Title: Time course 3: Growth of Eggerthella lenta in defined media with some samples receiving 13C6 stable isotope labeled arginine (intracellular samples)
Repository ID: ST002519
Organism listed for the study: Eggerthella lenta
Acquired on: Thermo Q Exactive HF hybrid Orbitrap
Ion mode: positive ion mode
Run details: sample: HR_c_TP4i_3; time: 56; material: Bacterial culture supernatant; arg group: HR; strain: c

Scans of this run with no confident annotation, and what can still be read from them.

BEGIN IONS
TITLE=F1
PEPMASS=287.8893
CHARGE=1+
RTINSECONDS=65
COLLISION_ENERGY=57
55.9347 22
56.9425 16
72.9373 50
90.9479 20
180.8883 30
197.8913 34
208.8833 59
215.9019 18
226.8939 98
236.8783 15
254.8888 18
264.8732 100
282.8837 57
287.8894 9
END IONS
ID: Reads as inorganic or metal-containing ion. Estimated probability 0.80.

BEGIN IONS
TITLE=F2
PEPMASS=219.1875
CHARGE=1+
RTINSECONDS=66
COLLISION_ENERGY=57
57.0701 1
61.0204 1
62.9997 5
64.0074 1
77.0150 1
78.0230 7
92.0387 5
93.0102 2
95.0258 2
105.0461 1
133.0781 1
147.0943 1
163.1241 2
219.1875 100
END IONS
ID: Likely Tributylphosphine oxide, CCCCP(=O)(CCCC)CCCC (C12H27OP, [M+H]+). Class: Organooxygen compounds. Estimated probability 0.81.
Peak formulas, by exact mass: m/z 62.9997 CH4OP+ | m/z 77.0150 C2H6OP+ | m/z 105.0461 C4H10OP+ | m/z 133.0781 C6H14OP+ loss of C6H14 | m/z 147.0943 C7H16OP+ loss of C5H12 | m/z 163.1241 C8H20OP+ loss of C4H8 | m/z 219.1875 C12H28OP+ (precursor)
Ranked candidates for C12H27OP [M+H]+: 0.81 Tributylphosphine oxide, CCCCP(=O)(CCCC)CCCC | 0.19 something else

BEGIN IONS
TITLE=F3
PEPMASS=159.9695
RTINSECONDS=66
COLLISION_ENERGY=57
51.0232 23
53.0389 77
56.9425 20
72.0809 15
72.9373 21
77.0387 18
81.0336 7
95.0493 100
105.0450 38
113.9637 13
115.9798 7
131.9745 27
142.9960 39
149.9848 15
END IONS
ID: Reads as iron adduct ion (FeC3H6NO3+). This scan alone may not settle the call. Estimated probability 0.95.

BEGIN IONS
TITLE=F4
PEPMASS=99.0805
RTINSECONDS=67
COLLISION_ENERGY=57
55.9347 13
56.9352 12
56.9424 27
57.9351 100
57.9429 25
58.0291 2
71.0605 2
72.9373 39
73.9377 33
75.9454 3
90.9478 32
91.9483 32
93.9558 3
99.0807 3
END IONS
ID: Reads as inorganic or metal-containing ion. Estimated probability 0.80. The spectrum may be mixed.

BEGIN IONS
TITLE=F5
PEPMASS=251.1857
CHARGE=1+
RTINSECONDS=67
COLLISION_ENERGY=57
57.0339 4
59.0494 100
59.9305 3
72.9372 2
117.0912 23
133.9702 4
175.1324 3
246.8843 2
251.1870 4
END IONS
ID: [M+H]+ of C12H26O5; best candidate, uncertain: Tetrapropylene glycol, CC(O)COC(C)COC(C)COC(C)CO. Class: Organooxygen compounds. Estimated probability 0.52.
Peak formulas, by exact mass: m/z 59.0494 C3H7O+ | m/z 117.0912 C6H13O2+ | m/z 251.1870 C12H27O5+ (precursor)
Ranked candidates for C12H26O5 [M+H]+: 0.52 Tetrapropylene glycol, CC(O)COC(C)COC(C)COC(C)CO | 0.07 CC(O)COCC(C)OC(C)COCC(C)O | 0.06 1-[2-[2-(2-hydroxypropoxy)propoxy]propoxy]propan-2-ol, CC(O)COCC(C)OCC(C)OCC(C)O | 0.04 3-[3-[3-(3-hydroxypropoxy)propoxy]propoxy]propan-1-ol, OCCCOCCCOCCCOCCCO | 0.31 something else

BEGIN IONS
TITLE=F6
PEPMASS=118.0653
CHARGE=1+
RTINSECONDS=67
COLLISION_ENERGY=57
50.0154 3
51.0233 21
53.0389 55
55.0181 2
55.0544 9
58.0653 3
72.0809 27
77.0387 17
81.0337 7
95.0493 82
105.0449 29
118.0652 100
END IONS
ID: Ion formula C8H8N+; adduct and structure open.

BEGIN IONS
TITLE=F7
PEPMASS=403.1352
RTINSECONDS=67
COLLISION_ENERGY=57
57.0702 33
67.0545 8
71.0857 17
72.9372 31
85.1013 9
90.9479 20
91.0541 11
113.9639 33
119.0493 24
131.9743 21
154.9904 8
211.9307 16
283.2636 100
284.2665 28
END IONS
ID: Reads as iron adduct ion (FeC16H31N2O4S+). Estimated probability 0.72.

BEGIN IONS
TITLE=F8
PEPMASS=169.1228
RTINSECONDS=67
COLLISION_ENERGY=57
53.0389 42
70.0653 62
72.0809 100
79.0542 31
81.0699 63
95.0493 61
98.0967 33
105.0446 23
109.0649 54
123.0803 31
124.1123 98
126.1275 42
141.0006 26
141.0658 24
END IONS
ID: Losses from the precursor: C2H6O to 123.0803. By mass alone: 124.1123 C8H14N+, 123.0803 C8H11O+, 109.0649 C7H9O+, 98.0967 C6H12N+, 95.0493 C6H7O+, 81.0699 C6H9+, 79.0542 C6H7+, 53.0389 C4H5+. The spectrum may be mixed.

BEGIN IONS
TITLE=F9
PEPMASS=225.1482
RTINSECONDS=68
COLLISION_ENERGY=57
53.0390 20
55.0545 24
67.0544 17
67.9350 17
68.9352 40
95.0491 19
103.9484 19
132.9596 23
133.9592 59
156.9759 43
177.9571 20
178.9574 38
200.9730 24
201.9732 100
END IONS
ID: By mass alone: 95.0491 C6H7O+, 67.0544 C5H7+, 55.0545 C4H7+, 53.0390 C4H5+.

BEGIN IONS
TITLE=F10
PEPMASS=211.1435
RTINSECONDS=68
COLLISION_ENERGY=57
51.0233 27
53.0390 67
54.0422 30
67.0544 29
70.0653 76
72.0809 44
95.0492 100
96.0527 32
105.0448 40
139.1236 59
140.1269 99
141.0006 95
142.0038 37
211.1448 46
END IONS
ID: Tentative composition C11H19N2O2+. Estimated probability 0.74. The spectrum may be mixed.
Peak formulas, by exact mass: m/z 51.0233 C4H3+ | m/z 53.0390 C4H5+ | m/z 67.0544 C5H7+ | m/z 70.0653 C4H8N+ | m/z 72.0809 C4H10N+ | m/z 95.0492 C6H7O+ | m/z 105.0448 C6H5N2+ | m/z 139.1236 C8H15N2+ loss of C3H4O2 | m/z 211.1448 C11H19N2O2+ (precursor)

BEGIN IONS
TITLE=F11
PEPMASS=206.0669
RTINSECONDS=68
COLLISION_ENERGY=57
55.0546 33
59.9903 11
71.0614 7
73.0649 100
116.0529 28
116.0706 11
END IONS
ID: Tentative composition C8H16NOS2+. This scan alone may not settle the call. Estimated probability 0.82. The spectrum may be mixed.
Peak formulas, by exact mass: m/z 55.0546 C4H7+ | m/z 59.9903 CH2NS+ | m/z 73.0649 C4H9O+ | m/z 116.0529 C5H10NS+ loss of C3H6OS

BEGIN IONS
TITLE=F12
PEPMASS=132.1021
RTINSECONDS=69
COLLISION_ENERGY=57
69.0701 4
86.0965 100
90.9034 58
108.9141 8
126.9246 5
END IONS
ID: [M+H]+ of C6H13NO2; a weak lead is Leucine, CC(C)CC(N)C(=O)O or something close to it. Class: Carboxylic acids and derivatives. Estimated probability 0.55.
Peak formulas, by exact mass: m/z 69.0701 C5H9+ loss of CH5NO2 | m/z 86.0965 C5H12N+ loss of CH2O2
Ranked candidates for C6H13NO2 [M+H]+: 0.55 Leucine, CC(C)CC(N)C(=O)O | 0.10 Isoleucine, CCC(C)C(N)C(=O)O | 0.35 something else

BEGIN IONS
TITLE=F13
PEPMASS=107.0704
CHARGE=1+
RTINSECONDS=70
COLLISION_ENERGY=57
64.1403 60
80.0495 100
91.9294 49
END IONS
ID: Tentative composition C4H11O3+. This scan alone may not settle the call. Some main peaks are unassigned, so the spectrum may be mixed.

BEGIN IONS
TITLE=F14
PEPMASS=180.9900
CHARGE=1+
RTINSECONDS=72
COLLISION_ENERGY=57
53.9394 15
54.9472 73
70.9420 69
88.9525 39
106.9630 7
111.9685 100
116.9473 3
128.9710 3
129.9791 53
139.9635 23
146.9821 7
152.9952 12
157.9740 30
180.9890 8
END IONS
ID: Reads as inorganic or metal-containing ion. Estimated probability 0.80.

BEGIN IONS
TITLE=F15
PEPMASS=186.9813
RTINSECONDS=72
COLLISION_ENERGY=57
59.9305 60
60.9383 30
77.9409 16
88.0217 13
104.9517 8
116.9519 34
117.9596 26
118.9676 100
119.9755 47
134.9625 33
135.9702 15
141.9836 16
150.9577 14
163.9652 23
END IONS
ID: Reads as inorganic or metal-containing ion. Estimated probability 0.80.

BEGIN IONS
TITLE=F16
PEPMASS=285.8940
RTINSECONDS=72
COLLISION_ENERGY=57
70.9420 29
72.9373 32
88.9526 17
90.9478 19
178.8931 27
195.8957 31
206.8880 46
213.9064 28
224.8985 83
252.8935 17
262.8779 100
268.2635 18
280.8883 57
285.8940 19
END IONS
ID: Reads as inorganic or metal-containing ion. Estimated probability 0.80.

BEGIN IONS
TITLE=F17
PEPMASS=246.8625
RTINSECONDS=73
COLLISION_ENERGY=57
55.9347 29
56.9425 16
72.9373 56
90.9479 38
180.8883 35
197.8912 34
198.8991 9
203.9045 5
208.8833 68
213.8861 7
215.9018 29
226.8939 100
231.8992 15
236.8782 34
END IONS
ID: Reads as inorganic or metal-containing ion. Estimated probability 0.80.

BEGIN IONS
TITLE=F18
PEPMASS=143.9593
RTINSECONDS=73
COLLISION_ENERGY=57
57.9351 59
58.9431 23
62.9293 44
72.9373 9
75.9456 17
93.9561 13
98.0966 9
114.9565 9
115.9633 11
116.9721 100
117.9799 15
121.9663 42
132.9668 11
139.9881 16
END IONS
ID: Reads as inorganic or metal-containing ion. Estimated probability 0.80.

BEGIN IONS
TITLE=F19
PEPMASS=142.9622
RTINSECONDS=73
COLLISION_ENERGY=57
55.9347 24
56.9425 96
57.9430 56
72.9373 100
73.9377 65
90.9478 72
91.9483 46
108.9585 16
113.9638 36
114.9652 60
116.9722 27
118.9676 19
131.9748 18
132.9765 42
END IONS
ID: Reads as inorganic or metal-containing ion. Estimated probability 0.80. The spectrum may be mixed.

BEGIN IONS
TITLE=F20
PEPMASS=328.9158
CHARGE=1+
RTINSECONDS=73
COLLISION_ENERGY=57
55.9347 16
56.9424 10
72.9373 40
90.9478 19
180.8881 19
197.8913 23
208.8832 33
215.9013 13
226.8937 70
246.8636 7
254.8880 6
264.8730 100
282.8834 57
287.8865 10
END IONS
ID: Reads as inorganic or metal-containing ion. Estimated probability 0.80.

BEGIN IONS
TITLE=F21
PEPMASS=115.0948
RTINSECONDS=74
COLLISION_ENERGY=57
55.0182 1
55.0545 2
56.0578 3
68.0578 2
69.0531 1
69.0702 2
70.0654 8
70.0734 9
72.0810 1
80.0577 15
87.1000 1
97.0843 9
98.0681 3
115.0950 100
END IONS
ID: Ion formula C6H12NO+; adduct and structure open. The selected precursor is its M+1 isotope peak.

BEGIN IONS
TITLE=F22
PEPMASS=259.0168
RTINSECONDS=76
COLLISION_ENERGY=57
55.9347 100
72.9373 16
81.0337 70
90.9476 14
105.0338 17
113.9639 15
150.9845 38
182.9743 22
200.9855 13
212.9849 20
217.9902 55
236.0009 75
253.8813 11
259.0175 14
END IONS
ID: Reads as inorganic or metal-containing ion. Estimated probability 0.80.

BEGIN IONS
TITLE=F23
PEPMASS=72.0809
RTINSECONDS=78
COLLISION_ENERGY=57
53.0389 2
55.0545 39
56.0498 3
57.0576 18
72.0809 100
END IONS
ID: Likely formula C4H9N ([M+H]+, ion C4H10N+). Estimated probability 0.91.
Peak formulas, by exact mass: m/z 55.0545 C4H7+ loss of NH3 | m/z 56.0498 C3H6N+ loss of CH4 | m/z 72.0809 C4H10N+ (precursor)
Ranked candidates: 0.42 Pyrrolidine, C1CCNC1 as [M+H]+ | 0.05 1-amino-2-methylpropan-2-ol, CC(C)(O)CN as [M+H-H2O]+ | 0.53 something else

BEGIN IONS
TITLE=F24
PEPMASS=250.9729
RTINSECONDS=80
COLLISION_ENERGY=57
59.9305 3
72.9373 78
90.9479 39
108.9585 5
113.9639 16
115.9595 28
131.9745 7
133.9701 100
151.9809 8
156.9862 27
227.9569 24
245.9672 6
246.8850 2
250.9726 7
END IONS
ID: Reads as inorganic or metal-containing ion. Estimated probability 0.80.

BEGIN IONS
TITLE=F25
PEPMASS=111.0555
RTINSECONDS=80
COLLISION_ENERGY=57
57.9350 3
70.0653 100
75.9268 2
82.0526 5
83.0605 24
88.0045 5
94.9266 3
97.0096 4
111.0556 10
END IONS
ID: Ion formula C5H7N2O+; adduct and structure open. The spectrum may be mixed.

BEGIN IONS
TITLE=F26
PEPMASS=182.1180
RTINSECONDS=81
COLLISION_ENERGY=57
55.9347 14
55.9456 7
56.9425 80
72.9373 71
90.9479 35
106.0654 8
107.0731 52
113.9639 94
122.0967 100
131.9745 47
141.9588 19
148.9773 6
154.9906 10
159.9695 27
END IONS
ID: Tentative composition C10H16NO2+. Some main peaks are unassigned, so the spectrum may be mixed.

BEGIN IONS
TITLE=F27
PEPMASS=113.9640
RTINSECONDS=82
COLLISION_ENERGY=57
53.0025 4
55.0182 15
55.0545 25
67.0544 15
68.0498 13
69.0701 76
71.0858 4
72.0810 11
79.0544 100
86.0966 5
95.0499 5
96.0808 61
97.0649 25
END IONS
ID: Reads as iron adduct ion (FeC2H4NO+). This scan alone may not settle the call. Estimated probability 0.95. The spectrum may be mixed.

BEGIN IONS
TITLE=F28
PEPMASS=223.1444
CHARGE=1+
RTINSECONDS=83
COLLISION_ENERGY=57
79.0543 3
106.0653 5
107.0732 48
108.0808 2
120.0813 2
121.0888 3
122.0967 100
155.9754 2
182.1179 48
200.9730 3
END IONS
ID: Tentative composition C12H19N2O2+. This spectrum alone may not be enough to confirm it. Estimated probability 0.51.
Peak formulas, by exact mass: m/z 106.0653 C7H8N+ | m/z 107.0732 C7H9N+• | m/z 122.0967 C8H12N+ | m/z 182.1179 C10H16NO2+ loss of C2H3N

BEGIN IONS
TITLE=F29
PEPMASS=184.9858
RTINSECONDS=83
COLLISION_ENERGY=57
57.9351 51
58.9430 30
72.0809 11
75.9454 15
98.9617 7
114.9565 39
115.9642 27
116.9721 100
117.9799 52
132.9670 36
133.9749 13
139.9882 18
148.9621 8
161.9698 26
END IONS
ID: Reads as inorganic or metal-containing ion. Estimated probability 0.80.
